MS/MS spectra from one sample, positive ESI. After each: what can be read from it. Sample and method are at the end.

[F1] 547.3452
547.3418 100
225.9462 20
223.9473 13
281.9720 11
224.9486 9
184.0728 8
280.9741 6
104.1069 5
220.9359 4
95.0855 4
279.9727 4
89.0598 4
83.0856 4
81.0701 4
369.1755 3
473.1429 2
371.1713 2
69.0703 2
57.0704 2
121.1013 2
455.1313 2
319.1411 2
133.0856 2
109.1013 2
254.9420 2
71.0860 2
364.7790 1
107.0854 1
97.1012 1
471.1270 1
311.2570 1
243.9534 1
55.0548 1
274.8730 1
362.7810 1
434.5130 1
Small ions: 121.1013 C9H13+, 109.1013 C8H13+, 107.0854 C8H11+, 104.1069 C5H14NO+, 97.1012 C7H13+, 95.0855 C7H11+, 89.0598 C4H9O2+, 83.0856 C6H11+, 81.0701 C6H9+, 71.0860 C5H11+, 69.0703 C5H9+, 57.0704 C4H9+, 55.0548 C4H7+. Commonly read as 104.1069 (choline), 89.0598 (polyethylene glycol unit), though other structures fit. RT = 33.3 min

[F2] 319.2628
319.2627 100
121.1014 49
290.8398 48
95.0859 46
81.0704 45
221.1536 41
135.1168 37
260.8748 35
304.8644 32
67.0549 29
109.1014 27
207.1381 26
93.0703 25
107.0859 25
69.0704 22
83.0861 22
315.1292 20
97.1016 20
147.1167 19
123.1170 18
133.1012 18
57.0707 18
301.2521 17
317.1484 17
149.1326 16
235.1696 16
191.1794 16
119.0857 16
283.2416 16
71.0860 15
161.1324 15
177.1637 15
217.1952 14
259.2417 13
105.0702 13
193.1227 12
A weak lead: FA 21:4, C21H34O2, [M+H]+. Estimated probability 0.51. RT = 33.3 min.
Assigned peaks: m/z 319.2627 C21H35O2+ (precursor) | m/z 235.1696 C15H23O2+ loss of C6H12 | m/z 221.1536 C14H21O2+ loss of C7H14 | m/z 217.1952 C16H25+ | m/z 207.1381 C13H19O2+ | m/z 193.1227 C12H17O2+ | m/z 191.1794 C14H23+ | m/z 177.1637 C13H21+ | m/z 161.1324 C12H17+ | m/z 149.1326 C11H17+ | m/z 147.1167 C11H15+ | m/z 135.1168 C10H15+ | m/z 133.1012 C10H13+ | m/z 123.1170 C9H15+ | m/z 121.1014 C9H13+ | m/z 119.0857 C9H11+ | m/z 109.1014 C8H13+ | m/z 107.0859 C8H11+ | m/z 105.0702 C8H9+ | m/z 97.1016 C7H13+ | m/z 95.0859 C7H11+ | m/z 93.0703 C7H9+ | m/z 83.0861 C6H11+ | m/z 81.0704 C6H9+ | m/z 71.0860 C5H11+ | m/z 69.0704 C5H9+ | m/z 67.0549 C5H7+ | m/z 57.0707 C4H9+

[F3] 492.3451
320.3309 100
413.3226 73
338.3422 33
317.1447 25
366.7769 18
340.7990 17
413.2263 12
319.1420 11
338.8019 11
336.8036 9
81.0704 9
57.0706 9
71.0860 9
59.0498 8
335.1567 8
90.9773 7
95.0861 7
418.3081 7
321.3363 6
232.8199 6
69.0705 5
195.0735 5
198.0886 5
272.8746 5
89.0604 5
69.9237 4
Composition C25H51NO6P+; not identified further. RT = 33.3 min

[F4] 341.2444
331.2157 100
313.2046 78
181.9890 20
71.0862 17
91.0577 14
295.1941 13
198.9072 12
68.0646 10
Composition C21H34NaO2+; not identified further. This ion alone may not settle the call. RT = 33.4 min

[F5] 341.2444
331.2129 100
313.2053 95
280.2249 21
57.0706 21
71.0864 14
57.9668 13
Composition C21H34NaO2+; not identified further. This ion alone may not settle the call. RT = 33.3 min

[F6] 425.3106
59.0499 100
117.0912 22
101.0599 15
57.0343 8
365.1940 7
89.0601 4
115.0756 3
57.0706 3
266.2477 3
Likely PPG (7), CC(O)COC(C)COC(C)COC(C)COC(C)COC(C)COC(C)CO (C21H44O8, [M+H]+). Likely class: Organooxygen compounds. Estimated probability 0.71. RT = 33.3 min.
Structure candidates for C21H44O8 [M+H]+, most likely first: PPG (7), CC(O)COC(C)COC(C)COC(C)COC(C)COC(C)COC(C)CO: 71% | something else: 29%
Assigned peaks: m/z 117.0912 C6H13O2+ | m/z 101.0599 C5H9O2+ | m/z 89.0601 C4H9O2+ from *COC(C)CO | m/z 59.0499 C3H7O+ | m/z 57.0343 C3H5O+

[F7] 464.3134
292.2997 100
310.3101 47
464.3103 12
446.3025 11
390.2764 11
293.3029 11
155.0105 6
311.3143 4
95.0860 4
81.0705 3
Composition C23H47NO6P+; not identified further. RT = 33.4 min

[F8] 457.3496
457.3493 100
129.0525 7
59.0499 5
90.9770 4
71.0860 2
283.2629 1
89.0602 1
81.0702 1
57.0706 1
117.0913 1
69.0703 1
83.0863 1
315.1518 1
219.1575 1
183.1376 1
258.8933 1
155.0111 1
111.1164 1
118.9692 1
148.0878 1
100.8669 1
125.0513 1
Small ions: 148.0878 C8H10N3+, 117.0913 C6H13O2+, 89.0602 C4H9O2+, 83.0863 C6H11+, 81.0702 C6H9+, 71.0860 C5H11+, 69.0703 C5H9+. Commonly read as 89.0602 (polyethylene glycol unit), though other structures fit. RT = 33.3 min

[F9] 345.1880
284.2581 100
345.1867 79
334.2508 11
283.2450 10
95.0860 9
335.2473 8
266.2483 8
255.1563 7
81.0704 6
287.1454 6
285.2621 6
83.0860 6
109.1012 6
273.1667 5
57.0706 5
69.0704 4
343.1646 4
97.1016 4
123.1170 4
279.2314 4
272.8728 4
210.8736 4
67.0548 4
Small ions: 109.1012 C8H13+, 95.0860 C7H11+, 83.0860 C6H11+, 81.0704 C6H9+. RT = 33.3 min

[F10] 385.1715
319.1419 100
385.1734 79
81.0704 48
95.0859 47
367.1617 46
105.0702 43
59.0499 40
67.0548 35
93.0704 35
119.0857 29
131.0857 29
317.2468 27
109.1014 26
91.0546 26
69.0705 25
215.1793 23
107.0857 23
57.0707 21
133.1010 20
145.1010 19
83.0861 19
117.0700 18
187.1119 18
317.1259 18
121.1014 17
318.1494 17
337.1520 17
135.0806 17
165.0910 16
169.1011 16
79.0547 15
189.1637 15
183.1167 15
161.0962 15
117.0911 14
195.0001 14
Neutral losses: H2O to 367.1617. Ranked ion formulas (unconfirmed): C16H25N4O7+ (score 0.56, explains 74%). The first would be C16H24N4O7 as [M+H]+. Under C16H25N4O7+: assigned ions: 367.1617 C16H23N4O6+, 337.1520 C15H21N4O5+, 319.1419 C15H19N4O4+, 317.1259 C15H17N4O4+, 189.1637 C14H21+, 187.1119 C13H15O+, 183.1167 C14H15+, 169.1011 C13H13+, 165.0910 C10H13O2+, 161.0962 C11H13O+, 145.1010 C11H13+, 135.0806 C9H11O+, 133.1010 C10H13+, 131.0857 C10H11+, 121.1014 C9H13+, 119.0857 C9H11+, 117.0911 C6H13O2+, 117.0700 C9H9+, 109.1014 C8H13+, 107.0857 C8H11+, 105.0702 C8H9+, 95.0859 C7H11+, 93.0704 C7H9+, 91.0546 C7H7+, 83.0861 C6H11+, 81.0704 C6H9+, 79.0547 C6H7+, 69.0705 C5H9+, 67.0548 C5H7+, 59.0499 C3H7O+, 57.0707 C4H9+. RT = 33.3 min

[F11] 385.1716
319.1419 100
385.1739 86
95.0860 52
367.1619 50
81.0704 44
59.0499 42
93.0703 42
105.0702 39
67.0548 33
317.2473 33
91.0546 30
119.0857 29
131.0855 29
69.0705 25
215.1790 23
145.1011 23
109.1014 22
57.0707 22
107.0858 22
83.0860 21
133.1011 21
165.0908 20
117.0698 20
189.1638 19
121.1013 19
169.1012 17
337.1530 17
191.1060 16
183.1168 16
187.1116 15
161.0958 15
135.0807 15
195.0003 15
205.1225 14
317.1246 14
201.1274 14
Neutral losses: H2O to 367.1619. Ranked ion formulas (unconfirmed): C16H25N4O7+ (score 0.58, explains 81%). The first would be C16H24N4O7 as [M+H]+. Under C16H25N4O7+: fragment formulas: 367.1619 C16H23N4O6+, 319.1419 C15H19N4O4+, 317.1246 C15H17N4O4+, 205.1225 C13H17O2+, 201.1274 C14H17O+, 189.1638 C14H21+, 187.1116 C13H15O+, 183.1168 C14H15+, 169.1012 C13H13+, 165.0908 C10H13O2+, 161.0958 C11H13O+, 145.1011 C11H13+, 135.0807 C9H11O+, 133.1011 C10H13+, 131.0855 C10H11+, 121.1013 C9H13+, 119.0857 C9H11+, 117.0698 C9H9+, 109.1014 C8H13+, 107.0858 C8H11+, 105.0702 C8H9+, 95.0860 C7H11+, 93.0703 C7H9+, 91.0546 C7H7+, 83.0860 C6H11+, 81.0704 C6H9+, 69.0705 C5H9+, 67.0548 C5H7+, 59.0499 C3H7O+, 57.0707 C4H9+. RT = 33.3 min

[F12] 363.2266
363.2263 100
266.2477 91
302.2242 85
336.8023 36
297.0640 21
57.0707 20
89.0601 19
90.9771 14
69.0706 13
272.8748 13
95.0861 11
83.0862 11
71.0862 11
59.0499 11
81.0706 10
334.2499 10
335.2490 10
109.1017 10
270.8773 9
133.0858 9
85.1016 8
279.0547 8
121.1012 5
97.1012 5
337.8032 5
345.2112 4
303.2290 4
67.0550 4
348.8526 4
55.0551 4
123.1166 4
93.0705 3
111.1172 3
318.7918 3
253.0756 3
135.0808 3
Small ions: 133.0858 C6H13O3+, 121.1012 C9H13+, 109.1017 C8H13+, 97.1012 C7H13+, 95.0861 C7H11+, 89.0601 C4H9O2+, 85.1016 C6H13+, 83.0862 C6H11+, 81.0706 C6H9+, 71.0862 C5H11+. Commonly read as 89.0601 (polyethylene glycol unit), though other structures fit. RT = 33.3 min

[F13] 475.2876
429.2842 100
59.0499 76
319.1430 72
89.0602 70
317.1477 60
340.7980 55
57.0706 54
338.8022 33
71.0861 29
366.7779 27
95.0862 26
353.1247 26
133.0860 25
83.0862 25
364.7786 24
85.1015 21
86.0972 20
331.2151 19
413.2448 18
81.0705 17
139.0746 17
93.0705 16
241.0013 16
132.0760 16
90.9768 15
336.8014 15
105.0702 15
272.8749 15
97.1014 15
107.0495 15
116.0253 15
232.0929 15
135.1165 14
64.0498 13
Neutral losses: CH2O2 to 429.2842. Small ions: 133.0860 C6H13O3+, 107.0495 C7H7O+, 105.0702 C8H9+, 97.1014 C7H13+, 95.0862 C7H11+, 93.0705 C7H9+, 89.0602 C4H9O2+, 86.0972 C5H12N+, 85.1015 C6H13+, 83.0862 C6H11+, 81.0705 C6H9+, 71.0861 C5H11+. Commonly read as 133.0860 (polyethylene glycol unit), 89.0602 (polyethylene glycol unit), 86.0972 (leucine or isoleucine immonium), though other structures fit. RT = 33.3 min

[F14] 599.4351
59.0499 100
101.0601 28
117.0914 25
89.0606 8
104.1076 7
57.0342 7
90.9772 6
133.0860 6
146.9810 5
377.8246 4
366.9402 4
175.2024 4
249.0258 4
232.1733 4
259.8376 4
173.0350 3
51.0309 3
Tentatively CC(O)COC(C)COC(C)COC(C)COC(C)COCC(C)OCC(C)OCC(C)OCC(C)OCC(C)O or a related isomer (C30H62O11, [M+H]+). Likely class: Organooxygen compounds. Estimated probability 0.52. RT = 33.3 min.
Structure candidates for C30H62O11 [M+H]+, most likely first: PPG (10), CC(O)COC(C)COC(C)COC(C)COC(C)COC(C)COC(C)COC(C)COC(C)COC(C)CO: 30% | CC(O)COC(C)COC(C)COC(C)COC(C)COCC(C)OCC(C)OCC(C)OCC(C)OCC(C)O: 13% | something else: 57%
Assigned peaks: m/z 133.0860 C6H13O3+ | m/z 117.0914 C6H13O2+ | m/z 101.0601 C5H9O2+ | m/z 89.0606 C4H9O2+ | m/z 59.0499 C3H7O+ | m/z 57.0342 C3H5O+

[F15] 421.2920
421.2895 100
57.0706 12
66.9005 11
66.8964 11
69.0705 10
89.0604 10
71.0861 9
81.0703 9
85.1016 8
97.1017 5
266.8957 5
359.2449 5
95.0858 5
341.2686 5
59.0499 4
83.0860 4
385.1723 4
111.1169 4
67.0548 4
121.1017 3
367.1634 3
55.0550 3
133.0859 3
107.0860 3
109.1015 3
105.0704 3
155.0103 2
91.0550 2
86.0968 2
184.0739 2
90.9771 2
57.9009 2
Small ions: 133.0859 C6H13O3+, 121.1017 C9H13+, 111.1169 C8H15+, 109.1015 C8H13+, 107.0860 C8H11+, 105.0704 C8H9+, 97.1017 C7H13+, 95.0858 C7H11+, 91.0550 C7H7+, 89.0604 C4H9O2+, 86.0968 C5H12N+, 85.1016 C6H13+, 83.0860 C6H11+, 81.0703 C6H9+, 71.0861 C5H11+, 69.0705 C5H9+, 67.0548 C5H7+, 57.0706 C4H9+. Commonly read as 133.0859 (polyethylene glycol unit), 91.0550 (benzyl or tropylium), 89.0604 (polyethylene glycol unit), though other structures fit. RT = 33.3 min

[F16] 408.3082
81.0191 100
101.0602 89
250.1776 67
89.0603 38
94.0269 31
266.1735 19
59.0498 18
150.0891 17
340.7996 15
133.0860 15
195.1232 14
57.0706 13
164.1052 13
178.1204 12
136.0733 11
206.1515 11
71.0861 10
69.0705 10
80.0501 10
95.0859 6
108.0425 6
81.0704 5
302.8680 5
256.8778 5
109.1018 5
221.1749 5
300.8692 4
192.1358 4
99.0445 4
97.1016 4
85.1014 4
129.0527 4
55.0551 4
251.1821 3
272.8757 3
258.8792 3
Small ions: 133.0860 C6H13O3+, 101.0602 C5H9O2+, 95.0859 C7H11+, 89.0603 C4H9O2+, 81.0704 C6H9+, 80.0501 C5H6N+, 71.0861 C5H11+, 69.0705 C5H9+, 59.0498 C3H7O+. Commonly read as 89.0603 (polyethylene glycol unit), though other structures fit. RT = 33.3 min

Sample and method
Species: Bathymodiolus childressi
MS platform: Q Exactive
Preparation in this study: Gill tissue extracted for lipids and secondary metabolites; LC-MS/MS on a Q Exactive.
Material: gill tissue
Title: Bathymodiolus comp
Keywords: metabolomics
